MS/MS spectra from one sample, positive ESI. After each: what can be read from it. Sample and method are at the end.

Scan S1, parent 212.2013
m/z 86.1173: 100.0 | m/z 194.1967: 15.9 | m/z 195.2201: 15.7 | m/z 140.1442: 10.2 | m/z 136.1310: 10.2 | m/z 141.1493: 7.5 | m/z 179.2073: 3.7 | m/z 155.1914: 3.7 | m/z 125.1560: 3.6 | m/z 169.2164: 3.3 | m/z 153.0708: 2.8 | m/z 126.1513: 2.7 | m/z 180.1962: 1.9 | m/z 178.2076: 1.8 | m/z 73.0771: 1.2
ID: Tentative composition C13H26NO+. This scan alone may not settle the call. Some main peaks are unassigned, so the spectrum may be mixed. RT = 28.5 min

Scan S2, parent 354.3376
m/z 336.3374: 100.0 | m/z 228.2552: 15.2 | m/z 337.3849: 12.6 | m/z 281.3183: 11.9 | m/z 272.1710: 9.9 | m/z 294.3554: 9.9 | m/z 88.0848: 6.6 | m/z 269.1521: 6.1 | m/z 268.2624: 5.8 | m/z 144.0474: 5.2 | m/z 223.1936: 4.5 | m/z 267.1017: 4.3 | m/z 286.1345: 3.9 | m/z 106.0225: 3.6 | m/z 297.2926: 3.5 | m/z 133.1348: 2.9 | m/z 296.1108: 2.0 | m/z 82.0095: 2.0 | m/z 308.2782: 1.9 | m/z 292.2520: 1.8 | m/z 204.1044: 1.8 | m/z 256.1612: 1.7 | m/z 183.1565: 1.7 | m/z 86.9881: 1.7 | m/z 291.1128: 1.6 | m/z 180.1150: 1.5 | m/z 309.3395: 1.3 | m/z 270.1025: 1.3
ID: Tentative composition C22H44NO2+. This scan alone may not settle the call. Some main peaks are unassigned, so the spectrum may be mixed. RT = 28.5 min

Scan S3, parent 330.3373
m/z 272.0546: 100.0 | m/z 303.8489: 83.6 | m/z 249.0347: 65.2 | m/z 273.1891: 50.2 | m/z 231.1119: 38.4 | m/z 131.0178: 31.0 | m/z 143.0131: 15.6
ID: Tentative composition C20H44NO2+. Some main peaks are unassigned, so the spectrum may be mixed. RT = 28.2 min

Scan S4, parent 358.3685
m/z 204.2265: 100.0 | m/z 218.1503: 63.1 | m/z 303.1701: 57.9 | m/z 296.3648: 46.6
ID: Tentative composition C22H48NO2+. Some main peaks are unassigned, so the spectrum may be mixed. RT = 28.4 min

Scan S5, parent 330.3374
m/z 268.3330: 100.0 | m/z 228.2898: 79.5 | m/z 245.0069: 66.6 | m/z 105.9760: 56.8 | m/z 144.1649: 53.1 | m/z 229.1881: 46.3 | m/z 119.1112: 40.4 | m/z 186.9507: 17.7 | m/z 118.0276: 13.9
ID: Tentative composition C20H44NO2+. Some main peaks are unassigned, so the spectrum may be mixed. RT = 28.4 min

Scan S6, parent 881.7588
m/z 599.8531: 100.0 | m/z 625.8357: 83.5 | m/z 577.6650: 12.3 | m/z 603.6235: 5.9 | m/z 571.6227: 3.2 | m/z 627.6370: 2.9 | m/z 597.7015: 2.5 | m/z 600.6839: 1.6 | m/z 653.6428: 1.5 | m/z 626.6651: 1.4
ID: Composition C55H102NaO6+; not identified further. This scan alone may not settle the call. Some main peaks are unassigned, so the spectrum may be mixed. RT = 28.2 min

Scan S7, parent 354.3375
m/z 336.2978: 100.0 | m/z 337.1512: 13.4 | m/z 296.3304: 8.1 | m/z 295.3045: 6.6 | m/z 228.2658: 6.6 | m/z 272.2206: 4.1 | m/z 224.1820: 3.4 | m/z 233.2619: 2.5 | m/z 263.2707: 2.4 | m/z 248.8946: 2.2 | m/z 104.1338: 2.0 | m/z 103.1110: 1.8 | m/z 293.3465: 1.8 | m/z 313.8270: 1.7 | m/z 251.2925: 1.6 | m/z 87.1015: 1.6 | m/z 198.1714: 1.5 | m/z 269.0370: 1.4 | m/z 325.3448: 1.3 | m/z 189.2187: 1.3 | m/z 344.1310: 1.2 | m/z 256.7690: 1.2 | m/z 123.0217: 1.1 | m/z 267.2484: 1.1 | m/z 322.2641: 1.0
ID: Tentative composition C22H44NO2+. This scan alone may not settle the call. Some main peaks are unassigned, so the spectrum may be mixed. RT = 28.0 min

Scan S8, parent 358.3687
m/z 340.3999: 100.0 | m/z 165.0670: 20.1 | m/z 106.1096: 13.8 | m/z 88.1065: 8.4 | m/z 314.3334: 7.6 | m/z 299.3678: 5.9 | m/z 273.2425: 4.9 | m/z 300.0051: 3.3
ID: Tentative composition C22H48NO2+. Some main peaks are unassigned, so the spectrum may be mixed. RT = 28.0 min

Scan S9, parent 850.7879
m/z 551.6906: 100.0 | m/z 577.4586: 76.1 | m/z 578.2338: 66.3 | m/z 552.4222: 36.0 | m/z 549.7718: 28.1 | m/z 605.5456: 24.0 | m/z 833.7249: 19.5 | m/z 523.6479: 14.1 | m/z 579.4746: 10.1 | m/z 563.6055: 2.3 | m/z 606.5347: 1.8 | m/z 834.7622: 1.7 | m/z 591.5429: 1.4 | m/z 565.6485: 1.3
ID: Tentative composition C53H104NO6+. Some main peaks are unassigned, so the spectrum may be mixed. RT = 28.2 min

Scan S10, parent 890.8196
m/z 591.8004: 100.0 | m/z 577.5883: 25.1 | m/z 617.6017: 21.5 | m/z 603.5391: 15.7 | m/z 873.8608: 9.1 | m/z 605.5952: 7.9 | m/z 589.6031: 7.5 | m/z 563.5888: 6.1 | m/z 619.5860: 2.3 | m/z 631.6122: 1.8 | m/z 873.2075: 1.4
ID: Tentative composition C56H108NO6+. This scan alone may not settle the call. RT = 28.5 min

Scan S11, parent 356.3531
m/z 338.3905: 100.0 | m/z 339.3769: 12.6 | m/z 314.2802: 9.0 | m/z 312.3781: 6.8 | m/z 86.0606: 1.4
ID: Tentative composition C22H46NO2+. Some main peaks are unassigned, so the spectrum may be mixed. RT = 28.5 min

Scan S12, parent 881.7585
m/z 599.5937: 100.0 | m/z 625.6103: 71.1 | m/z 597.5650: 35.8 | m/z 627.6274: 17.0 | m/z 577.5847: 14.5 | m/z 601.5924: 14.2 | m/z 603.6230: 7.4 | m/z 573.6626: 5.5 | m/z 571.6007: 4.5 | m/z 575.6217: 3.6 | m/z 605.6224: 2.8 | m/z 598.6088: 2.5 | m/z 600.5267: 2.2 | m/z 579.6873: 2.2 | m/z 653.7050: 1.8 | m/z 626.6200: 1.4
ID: Composition C55H102NaO6+; not identified further. This scan alone may not settle the call. RT = 28.4 min

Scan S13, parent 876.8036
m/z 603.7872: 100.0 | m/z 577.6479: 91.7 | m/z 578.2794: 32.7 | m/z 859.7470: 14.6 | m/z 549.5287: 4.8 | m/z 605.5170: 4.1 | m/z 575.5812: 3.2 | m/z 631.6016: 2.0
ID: Tentative composition C55H106NO6+. RT = 28.2 min

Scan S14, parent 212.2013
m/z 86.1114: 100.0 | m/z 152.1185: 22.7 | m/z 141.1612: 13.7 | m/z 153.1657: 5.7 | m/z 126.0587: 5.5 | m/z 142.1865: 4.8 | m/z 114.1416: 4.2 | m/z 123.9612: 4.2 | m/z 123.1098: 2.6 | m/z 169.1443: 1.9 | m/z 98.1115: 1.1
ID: Tentative composition C13H26NO+. Some main peaks are unassigned, so the spectrum may be mixed. RT = 28.4 min

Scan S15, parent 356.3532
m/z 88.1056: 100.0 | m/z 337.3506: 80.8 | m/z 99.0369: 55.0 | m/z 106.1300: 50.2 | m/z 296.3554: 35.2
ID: Tentative composition C22H46NO2+. Some main peaks are unassigned, so the spectrum may be mixed. RT = 28.0 min

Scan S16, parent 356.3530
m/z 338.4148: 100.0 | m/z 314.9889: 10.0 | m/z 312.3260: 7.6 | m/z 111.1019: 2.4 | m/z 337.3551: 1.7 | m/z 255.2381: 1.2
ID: Composition C22H46NO2+; not identified further. Some main peaks are unassigned, so the spectrum may be mixed. RT = 28.4 min

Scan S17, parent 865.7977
m/z 341.3531: 100.0 C21H45N2O+ | m/z 579.5839: 73.5 C37H75N2O2+ | m/z 566.5245: 17.6 | m/z 578.5221: 16.6 | m/z 592.5385: 14.6 | m/z 565.5169: 14.3 | m/z 577.5171: 12.8 C32H69N2O6+ | m/z 312.2896: 11.8 C19H38NO2+ | m/z 591.5338: 7.3 C33H71N2O6+ | m/z 191.1173: 4.6 | m/z 95.0854: 4.6 C7H11+ | m/z 593.4925: 4.4 | m/z 751.9261: 4.4 | m/z 228.1815: 4.3 | m/z 431.0221: 4.1 | m/z 260.7330: 4.1 | m/z 840.2558: 4.1 | m/z 324.0396: 4.0 | m/z 257.2023: 3.9 | m/z 268.3000: 3.8 | m/z 139.0732: 3.8 | m/z 135.0503: 3.7 | m/z 125.1693: 3.7 | m/z 208.8904: 3.3
ID: Tentative composition C53H105N2O6+. This scan alone may not settle the call. RT = 28.3 min

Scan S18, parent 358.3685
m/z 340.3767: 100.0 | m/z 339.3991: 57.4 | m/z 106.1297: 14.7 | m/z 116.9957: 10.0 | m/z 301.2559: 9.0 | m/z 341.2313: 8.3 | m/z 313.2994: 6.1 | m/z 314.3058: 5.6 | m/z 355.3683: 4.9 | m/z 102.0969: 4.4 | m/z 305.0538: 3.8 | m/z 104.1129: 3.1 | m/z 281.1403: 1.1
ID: Tentative composition C22H48NO2+. This scan alone may not settle the call. RT = 28.2 min

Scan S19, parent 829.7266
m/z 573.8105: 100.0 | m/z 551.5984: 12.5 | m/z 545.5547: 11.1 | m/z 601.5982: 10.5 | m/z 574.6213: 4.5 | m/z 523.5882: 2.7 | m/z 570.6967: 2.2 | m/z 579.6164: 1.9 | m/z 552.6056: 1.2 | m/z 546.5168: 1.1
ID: Composition C51H98NaO6+; not identified further. This scan alone may not settle the call. Some main peaks are unassigned, so the spectrum may be mixed. RT = 28.3 min

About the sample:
Source: Homo sapiens
MS platform: LTQ Orbitrap Velos
Preparation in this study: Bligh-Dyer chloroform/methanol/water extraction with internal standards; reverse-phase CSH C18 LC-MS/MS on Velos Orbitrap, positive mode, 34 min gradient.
Treatment: viral protein NSP2 plasmid
Strain: HEK293T
Material: cells
Time: 48 h
Study: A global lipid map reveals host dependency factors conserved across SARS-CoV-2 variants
